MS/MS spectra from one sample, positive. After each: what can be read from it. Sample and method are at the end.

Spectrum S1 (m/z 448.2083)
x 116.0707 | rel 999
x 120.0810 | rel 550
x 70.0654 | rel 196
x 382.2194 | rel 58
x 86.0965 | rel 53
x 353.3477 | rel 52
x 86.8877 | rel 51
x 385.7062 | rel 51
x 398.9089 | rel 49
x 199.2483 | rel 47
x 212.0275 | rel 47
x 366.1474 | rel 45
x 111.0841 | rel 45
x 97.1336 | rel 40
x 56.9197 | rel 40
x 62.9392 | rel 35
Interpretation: Ion C22H30N3O7+, likely [M+H]+ of C22H29N3O7; structure open. Likely class: Carboxylic acids and derivatives. It comes off at 3.2 min.
Peak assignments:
m/z 120.0810 C8H10N+
m/z 116.0707 C5H10NO2+
m/z 86.0965 C5H12N+
m/z 70.0654 C4H8N+

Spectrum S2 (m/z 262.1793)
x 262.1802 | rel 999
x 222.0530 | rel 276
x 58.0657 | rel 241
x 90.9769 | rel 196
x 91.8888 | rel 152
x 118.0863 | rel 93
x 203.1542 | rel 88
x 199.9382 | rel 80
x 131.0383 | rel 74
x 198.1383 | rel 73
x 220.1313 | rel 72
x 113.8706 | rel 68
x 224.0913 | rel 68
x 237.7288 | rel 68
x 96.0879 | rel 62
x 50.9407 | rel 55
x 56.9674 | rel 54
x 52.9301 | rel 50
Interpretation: Tentative composition C16H24NO2+. This scan alone may not settle the call. It comes off at 8.3 min.

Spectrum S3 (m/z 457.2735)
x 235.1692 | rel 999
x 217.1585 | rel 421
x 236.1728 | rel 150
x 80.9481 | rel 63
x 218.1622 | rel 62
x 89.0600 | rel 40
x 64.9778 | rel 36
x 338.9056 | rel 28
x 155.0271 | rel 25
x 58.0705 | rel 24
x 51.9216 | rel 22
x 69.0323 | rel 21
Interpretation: Candidate ion formulas, none certain: C23H41N2O5S+, score 0.54. Top candidate: [M+H]+ of C23H40N2O5S. Assuming C23H41N2O5S+: fragments: 235.1692 C15H23O2+, 217.1585 C15H21O+. It comes off at 4.7 min.

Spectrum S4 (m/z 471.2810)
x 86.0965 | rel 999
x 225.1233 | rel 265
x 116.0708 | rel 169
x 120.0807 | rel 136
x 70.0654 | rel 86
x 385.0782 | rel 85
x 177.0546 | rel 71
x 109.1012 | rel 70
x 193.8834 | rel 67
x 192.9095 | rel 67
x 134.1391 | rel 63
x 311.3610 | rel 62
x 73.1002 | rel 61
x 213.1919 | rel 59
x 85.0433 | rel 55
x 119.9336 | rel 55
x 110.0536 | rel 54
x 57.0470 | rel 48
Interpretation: Ion C22H39N4O7+, likely [M+H]+ of C22H38N4O7; structure open. This scan alone may not settle the call. It comes off at 3.1 min.
Peak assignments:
m/z 225.1233 C11H17N2O3+
m/z 177.0546 C10H9O3+
m/z 120.0807 C8H10N+
m/z 116.0708 C5H10NO2+
m/z 109.1012 C8H13+
m/z 86.0965 C5H12N+
m/z 70.0654 C4H8N+

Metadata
Organism: Mus musculus
MS platform: Q Exactive
This injection: treatment: mono-colonized with Escherichia coli; material: feces
Study: Mono-Colonized GF Reporter Mice
